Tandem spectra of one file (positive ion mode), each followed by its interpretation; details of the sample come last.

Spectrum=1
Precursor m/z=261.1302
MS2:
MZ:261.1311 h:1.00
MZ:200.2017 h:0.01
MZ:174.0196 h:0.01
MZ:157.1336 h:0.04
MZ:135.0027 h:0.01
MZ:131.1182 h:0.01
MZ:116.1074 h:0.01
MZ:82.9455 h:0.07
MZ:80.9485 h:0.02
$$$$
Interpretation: No formula scored well. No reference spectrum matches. Retention time: 1.2 min.

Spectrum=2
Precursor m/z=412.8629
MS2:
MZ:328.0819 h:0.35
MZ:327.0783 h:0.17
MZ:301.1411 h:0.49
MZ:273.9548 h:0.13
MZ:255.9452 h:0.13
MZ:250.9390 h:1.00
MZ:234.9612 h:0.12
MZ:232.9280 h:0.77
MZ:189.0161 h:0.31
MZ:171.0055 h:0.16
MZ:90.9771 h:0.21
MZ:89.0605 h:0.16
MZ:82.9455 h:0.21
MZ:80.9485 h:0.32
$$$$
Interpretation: Small ions: 89.0605 C4H9O2+. No formula scored well. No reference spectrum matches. Retention time: 0.9 min.

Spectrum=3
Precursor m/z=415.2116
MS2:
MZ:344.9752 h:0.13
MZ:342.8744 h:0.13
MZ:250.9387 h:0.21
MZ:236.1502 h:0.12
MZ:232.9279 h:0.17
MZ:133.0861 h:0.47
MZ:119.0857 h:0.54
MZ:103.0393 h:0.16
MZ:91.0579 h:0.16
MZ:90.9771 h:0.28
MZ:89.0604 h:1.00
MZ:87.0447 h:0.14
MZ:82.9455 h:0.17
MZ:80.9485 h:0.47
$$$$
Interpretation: Best ion formula, uncertain: C24H31O6+. (p = 0.52). Retention time: 1.0 min.
Assigned peaks: 119.0857 = C9H11+; 103.0393 = C4H7O3+; 87.0447 = C4H7O2+

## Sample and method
Source: Mus musculus
MS platform: Q Exactive Plus
Strain: Neuro-2a
Material: cells
Treatment: acetamiprid
Dataset: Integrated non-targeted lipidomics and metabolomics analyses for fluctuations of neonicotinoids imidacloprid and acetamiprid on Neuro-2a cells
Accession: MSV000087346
